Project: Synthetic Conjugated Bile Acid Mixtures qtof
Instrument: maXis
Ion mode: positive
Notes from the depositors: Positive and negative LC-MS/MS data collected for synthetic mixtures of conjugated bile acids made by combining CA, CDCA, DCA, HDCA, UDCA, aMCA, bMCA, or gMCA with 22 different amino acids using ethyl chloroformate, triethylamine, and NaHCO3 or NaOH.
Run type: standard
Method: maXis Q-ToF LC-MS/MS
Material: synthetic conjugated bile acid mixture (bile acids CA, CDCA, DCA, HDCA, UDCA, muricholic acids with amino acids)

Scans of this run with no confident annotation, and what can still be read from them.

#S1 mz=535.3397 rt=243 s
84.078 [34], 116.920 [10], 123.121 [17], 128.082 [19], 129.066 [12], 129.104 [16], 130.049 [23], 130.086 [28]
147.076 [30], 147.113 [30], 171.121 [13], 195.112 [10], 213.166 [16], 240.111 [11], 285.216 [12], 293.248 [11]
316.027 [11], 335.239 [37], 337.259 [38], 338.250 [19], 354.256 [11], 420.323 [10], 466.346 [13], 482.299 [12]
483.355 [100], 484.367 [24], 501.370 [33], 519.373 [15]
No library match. Formula: undetermined. Small ions: 129.104 C6H13N2O+.

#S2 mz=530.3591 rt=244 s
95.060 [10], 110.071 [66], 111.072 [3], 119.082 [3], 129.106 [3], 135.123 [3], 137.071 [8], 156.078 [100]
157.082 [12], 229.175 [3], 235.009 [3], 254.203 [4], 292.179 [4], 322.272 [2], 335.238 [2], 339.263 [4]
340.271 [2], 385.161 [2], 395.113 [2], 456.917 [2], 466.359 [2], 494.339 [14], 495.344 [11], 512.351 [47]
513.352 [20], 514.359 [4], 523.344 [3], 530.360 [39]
Likely His-DCA, CC(CCC(=O)NC(Cc1cnc[nH]1)C(=O)O)C1CCC2C3CCC4CC(O)CCC4(C)C3CC(O)C12C or a close isomer (C30H47N3O5, [M+H]+). Class: Steroids and steroid derivatives. Confidence 0.72.
Fragment ions: 530.360 = precursor | 512.351 = C30H46N3O4+ loss of H2O | 494.339 = C30H44N3O3+ loss of 2 H2O | 156.078 = C6H10N3O2+ | 137.071 = C7H9N2O+ | 110.071 = C5H8N3+ | 95.060 = C5H7N2+

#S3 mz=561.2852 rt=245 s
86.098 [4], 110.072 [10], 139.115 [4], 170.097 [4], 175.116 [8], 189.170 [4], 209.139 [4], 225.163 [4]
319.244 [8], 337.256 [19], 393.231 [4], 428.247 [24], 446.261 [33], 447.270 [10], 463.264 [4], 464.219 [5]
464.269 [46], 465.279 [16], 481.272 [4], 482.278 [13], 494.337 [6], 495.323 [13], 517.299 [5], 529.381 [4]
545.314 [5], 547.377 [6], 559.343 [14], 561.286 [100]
Best ion formula, uncertain: C29H46NaO7S+. This ion alone may not settle the call.

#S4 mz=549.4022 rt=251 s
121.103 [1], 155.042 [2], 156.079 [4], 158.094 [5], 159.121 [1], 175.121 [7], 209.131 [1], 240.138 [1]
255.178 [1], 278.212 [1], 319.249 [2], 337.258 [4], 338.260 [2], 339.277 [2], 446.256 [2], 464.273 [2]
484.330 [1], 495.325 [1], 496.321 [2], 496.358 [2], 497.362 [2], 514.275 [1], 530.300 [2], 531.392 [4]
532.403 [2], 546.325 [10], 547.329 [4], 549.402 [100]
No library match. Formula: undetermined. Small ions: 121.103 C9H13+.

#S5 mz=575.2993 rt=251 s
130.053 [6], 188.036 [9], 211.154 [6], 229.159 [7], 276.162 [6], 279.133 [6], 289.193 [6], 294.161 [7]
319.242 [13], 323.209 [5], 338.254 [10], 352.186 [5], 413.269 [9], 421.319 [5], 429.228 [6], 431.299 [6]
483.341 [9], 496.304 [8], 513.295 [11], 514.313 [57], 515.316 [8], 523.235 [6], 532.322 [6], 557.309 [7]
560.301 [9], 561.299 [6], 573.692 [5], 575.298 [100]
Best ion formula, uncertain: C33H44NaO7+. This ion alone may not settle the call. Confidence 0.78.
Fragment ions: 575.298 = precursor | 431.299 = C30H39O2+ | 323.209 = C15H31O7+

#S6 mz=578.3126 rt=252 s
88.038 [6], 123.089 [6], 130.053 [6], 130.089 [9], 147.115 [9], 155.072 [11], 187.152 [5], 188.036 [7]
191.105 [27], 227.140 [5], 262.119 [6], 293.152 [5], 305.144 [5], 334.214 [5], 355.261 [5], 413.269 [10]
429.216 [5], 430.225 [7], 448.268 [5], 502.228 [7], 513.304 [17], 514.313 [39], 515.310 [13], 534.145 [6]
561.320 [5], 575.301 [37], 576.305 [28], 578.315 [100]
Best ion formula, uncertain: C29H49NNaO7S+. A better scan would help confirm this.

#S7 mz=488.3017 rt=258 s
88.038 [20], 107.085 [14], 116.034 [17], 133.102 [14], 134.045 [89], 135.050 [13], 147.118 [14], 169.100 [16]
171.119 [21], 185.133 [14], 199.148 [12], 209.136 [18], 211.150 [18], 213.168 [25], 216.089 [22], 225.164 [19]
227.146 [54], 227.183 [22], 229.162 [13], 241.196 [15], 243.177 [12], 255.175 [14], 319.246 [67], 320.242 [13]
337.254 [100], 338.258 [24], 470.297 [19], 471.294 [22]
Composition C28H42NO6+; not identified further. Class: Steroids and steroid derivatives. A better scan would help confirm this. Confidence 0.92.
Fragment ions: 470.297 = C28H40NO5+ loss of H2O | 337.254 = C24H33O+ | 320.242 = C23H30N+ | 319.246 = C24H31+ | 255.175 = C18H23O+ | 243.177 = C17H23O+ | 241.196 = C18H25+ | 229.162 = C16H21O+ | 227.183 = C17H23+ | 227.146 = C16H19O+ | 225.164 = C17H21+ | 216.089 = C9H14NO5+ | 211.150 = C16H19+ | 209.136 = C16H17+ | 199.148 = C15H19+ | 185.133 = C14H17+ | 171.119 = C13H15+ | 147.118 = C11H15+ | 134.045 = C4H8NO4+ | 133.102 = C10H13+ | 116.034 = C4H6NO3+

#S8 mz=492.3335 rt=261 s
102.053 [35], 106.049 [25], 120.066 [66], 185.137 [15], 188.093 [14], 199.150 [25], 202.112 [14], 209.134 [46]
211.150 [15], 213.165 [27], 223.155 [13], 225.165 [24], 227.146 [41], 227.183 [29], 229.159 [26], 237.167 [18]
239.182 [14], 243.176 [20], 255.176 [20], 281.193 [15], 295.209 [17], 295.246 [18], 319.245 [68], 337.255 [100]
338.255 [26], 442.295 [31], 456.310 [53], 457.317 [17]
Composition C28H46NO6+; not identified further. Class: Steroids and steroid derivatives. Confidence 0.99.
Fragment ions: 442.295 = C27H40NO4+ loss of CH6O2 | 338.255 = C16H36NO6+ | 295.246 = C22H31+ | 255.176 = C18H23O+ | 243.176 = C17H23O+ | 239.182 = C18H23+ | 237.167 = C18H21+ | 229.159 = C16H21O+ | 227.183 = C17H23+ | 227.146 = C16H19O+ | 225.165 = C17H21+ | 223.155 = C10H23O5+ | 213.165 = C16H21+ | 211.150 = C16H19+ | 209.134 = C16H17+ | 199.150 = C15H19+ | 188.093 = C8H14NO4+ | 120.066 = C4H10NO3+

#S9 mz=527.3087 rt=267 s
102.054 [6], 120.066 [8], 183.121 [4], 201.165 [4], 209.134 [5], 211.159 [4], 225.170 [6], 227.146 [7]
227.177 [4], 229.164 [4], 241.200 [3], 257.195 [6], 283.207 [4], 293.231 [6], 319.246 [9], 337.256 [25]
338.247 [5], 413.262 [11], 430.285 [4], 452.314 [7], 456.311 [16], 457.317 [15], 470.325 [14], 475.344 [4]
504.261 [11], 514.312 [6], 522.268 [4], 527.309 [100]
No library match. Formula: undetermined. Small ions: 120.066 C4H10NO3+.

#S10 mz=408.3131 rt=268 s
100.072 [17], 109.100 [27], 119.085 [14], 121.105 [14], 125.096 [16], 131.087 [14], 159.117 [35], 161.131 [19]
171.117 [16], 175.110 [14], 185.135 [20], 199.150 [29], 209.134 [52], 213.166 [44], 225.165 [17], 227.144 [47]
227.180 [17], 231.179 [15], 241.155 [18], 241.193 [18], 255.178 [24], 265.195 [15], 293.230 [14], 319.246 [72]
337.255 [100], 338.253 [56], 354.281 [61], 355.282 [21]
Ion C24H42NO4+, likely [M+H]+ of C24H41NO4; structure open. Class: Steroids and steroid derivatives. Confidence 0.87.
Chance of each structure for C24H41NO4 [M+H]+: CC(CCC(N)=O)C1CCC2C3C(O)CC4CC(O)CCC4(C)C3CC(O)C12C (0.45) | CC(CCC(=O)O)C1CCC2C3C(O)CC4CC(N)CCC4(C)C3CC(O)C12C (0.05) | something else (0.50)
Fragment ions: 354.281 = C24H36NO+ loss of 3 H2O | 338.253 = C23H32NO+ loss of CH10O3 | 337.255 = C24H33O+ loss of H9NO3 | 319.246 = C24H31+ loss of H11NO4 | 293.230 = C22H29+ | 213.166 = C16H21+ | 209.134 = C16H17+ | 199.150 = C15H19+ | 185.135 = C14H17+ | 171.117 = C13H15+ | 159.117 = C12H15+ | 131.087 = C10H11+ | 125.096 = C8H13O+

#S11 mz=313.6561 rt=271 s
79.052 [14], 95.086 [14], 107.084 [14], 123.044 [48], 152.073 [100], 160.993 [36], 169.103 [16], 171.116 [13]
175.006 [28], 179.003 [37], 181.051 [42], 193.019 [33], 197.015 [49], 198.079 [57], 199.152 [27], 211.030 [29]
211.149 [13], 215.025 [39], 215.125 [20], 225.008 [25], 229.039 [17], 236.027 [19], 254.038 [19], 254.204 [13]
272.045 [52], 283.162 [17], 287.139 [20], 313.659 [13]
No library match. Formula: undetermined. Small ions: 95.086 C7H11+.

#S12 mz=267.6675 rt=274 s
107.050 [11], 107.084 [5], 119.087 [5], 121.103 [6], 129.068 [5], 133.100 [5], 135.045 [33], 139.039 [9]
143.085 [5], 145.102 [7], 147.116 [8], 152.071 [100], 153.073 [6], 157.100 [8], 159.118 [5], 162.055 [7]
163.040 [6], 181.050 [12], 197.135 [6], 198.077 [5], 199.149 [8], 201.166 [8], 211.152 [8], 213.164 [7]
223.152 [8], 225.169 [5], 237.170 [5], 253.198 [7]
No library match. Formula: undetermined.

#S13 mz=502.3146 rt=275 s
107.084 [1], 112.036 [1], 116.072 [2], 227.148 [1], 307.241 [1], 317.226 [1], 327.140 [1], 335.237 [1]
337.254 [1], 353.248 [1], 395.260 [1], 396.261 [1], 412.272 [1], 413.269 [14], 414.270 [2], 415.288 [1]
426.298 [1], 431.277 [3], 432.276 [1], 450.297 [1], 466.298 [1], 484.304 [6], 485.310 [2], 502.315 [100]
Likely Ala-CA, CC(NC(=O)CCC(C)C1CCC2C3C(O)CC4CC(O)CCC4(C)C3CC(O)C12C)C(=O)O or a close isomer (C27H45NO6, [M+Na]+). Class: Steroids and steroid derivatives. Confidence 0.76.
Fragment ions: 502.315 = precursor | 484.304 = C27H43NNaO5+ loss of H2O | 431.277 = C24H40NaO5+ loss of C3H5NO | 335.237 = C22H32NaO+ | 116.072 = C5H10NO2+

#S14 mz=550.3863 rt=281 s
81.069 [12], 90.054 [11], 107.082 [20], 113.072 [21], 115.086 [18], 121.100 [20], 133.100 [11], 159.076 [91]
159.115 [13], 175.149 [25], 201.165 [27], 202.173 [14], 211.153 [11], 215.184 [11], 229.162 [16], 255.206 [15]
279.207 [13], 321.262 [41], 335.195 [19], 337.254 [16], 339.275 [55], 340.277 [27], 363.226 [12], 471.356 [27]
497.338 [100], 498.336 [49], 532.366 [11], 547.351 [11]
Likely Citrulline-UDCA, CC(CCC(=O)NC(CCCNC(N)=O)C(=O)O)C1CCC2C3C(O)CC4CC(O)CCC4(C)C3CCC12C or a close isomer (C30H51N3O6, [M+H]+). Class: Steroids and steroid derivatives. Confidence 0.84.
Chance of each structure for C30H51N3O6 [M+H]+: Citrulline-UDCA, CC(CCC(=O)NC(CCCNC(N)=O)C(=O)O)C1CCC2C3C(O)CC4CC(O)CCC4(C)C3CCC12C (0.24) | Citrulline-HDCA, CC(CCC(=O)NC(CCCNC(N)=O)C(=O)O)C1CCC2C3CC(O)C4CC(O)CCC4(C)C3CCC12C (in silico) (0.04) | something else (0.72)
Fragment ions: 498.336 = C29H44N3O4+ loss of CH8O2 | 497.338 = C30H45N2O4+ loss of 2 H2O + NH3 | 279.207 = C16H27N2O2+ | 229.162 = C16H21O+ | 201.165 = C15H21+ | 175.149 = C13H19+ | 159.115 = C7H15N2O2+ | 159.076 = C6H11N2O3+ | 115.086 = C5H11N2O+ | 113.072 = C5H9N2O+ | 107.082 = C3H11N2O2+ | 90.054 = C3H8NO2+ | 81.069 = C6H9+

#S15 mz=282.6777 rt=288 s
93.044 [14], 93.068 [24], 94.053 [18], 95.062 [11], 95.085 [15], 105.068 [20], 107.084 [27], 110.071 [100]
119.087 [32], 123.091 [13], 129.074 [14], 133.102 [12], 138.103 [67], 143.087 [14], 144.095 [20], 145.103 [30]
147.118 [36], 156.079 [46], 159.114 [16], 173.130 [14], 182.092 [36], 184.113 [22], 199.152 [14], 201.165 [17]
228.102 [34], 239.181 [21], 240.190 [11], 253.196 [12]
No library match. Formula: undetermined.

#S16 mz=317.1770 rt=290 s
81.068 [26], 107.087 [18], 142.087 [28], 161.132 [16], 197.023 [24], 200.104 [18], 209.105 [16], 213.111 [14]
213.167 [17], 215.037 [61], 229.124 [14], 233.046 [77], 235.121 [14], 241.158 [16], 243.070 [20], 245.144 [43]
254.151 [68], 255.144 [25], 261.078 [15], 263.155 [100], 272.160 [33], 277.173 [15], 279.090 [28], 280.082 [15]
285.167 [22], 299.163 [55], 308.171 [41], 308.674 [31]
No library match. Formula: undetermined. Small ions: 107.087 C8H11+.

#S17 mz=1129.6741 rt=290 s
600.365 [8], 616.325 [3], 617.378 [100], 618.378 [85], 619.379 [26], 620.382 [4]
Best ion formula, uncertain: C66H94N2NaO12+. This ion alone may not settle the call. Much of the strong signal is not assigned to this ion.

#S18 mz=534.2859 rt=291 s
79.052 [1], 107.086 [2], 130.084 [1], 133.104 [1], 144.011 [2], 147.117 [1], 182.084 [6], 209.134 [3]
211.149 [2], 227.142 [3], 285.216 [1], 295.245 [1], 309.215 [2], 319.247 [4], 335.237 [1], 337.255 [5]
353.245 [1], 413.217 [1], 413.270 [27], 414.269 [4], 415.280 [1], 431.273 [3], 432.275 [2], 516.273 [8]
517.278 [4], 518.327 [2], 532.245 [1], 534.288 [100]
[M+Na]+ of C27H45NO6S; best candidate, uncertain: Cys-CA, CC(CCC(=O)NC(CS)C(=O)O)C1CCC2C3C(O)CC4CC(O)CCC4(C)C3CC(O)C12C. Class: Steroids and steroid derivatives. Confidence 0.55.
Chance of each structure for C27H45NO6S [M+Na]+: Cys-CA, CC(CCC(=O)NC(CS)C(=O)O)C1CCC2C3C(O)CC4CC(O)CCC4(C)C3CC(O)C12C (0.55) | CC(CCC(=O)O)C1CCC2C3C(O)CC4CC(NC(CS)C(=O)O)CCC4(C)C3CC(O)C12C (0.10) | something else (0.35)
Fragment ions: 534.288 = precursor | 227.142 = C14H20NaO+ | 144.011 = C3H7NNaO2S+ | 107.086 = C8H11+

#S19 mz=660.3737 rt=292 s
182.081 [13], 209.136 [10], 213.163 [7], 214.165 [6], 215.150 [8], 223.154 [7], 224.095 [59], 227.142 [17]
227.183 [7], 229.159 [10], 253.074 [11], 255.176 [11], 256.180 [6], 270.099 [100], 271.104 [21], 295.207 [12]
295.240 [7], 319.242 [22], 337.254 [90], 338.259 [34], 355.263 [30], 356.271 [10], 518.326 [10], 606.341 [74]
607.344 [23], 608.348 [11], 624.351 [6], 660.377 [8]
Tentatively CC(=O)OCOc1ccc(CC(NC(=O)CCC(C)C2CCC3C4C(O)CC5CC(O)CCC5(C)C4CC(O)C23C)C(=O)O)cc1O or a related isomer (C36H53NO10, [M+H]+). Class: Steroids and steroid derivatives. Confidence 0.51.
Chance of each structure for C36H53NO10 [M+H]+: CC(=O)OCOc1ccc(CC(NC(=O)CCC(C)C2CCC3C4C(O)CC5CC(O)CCC5(C)C4CC(O)C23C)C(=O)O)cc1O (0.26) | something else (0.74)
Fragment ions: 660.377 = precursor | 355.263 = C24H35O2+ | 337.254 = C24H33O+ | 319.242 = C24H31+ | 295.207 = C21H27O+ | 270.099 = C12H16NO6+ | 255.176 = C18H23O+ | 253.074 = C12H13O6+ | 229.159 = C16H21O+ | 224.095 = C11H14NO4+ | 223.154 = C10H23O5+ | 209.136 = C16H17+
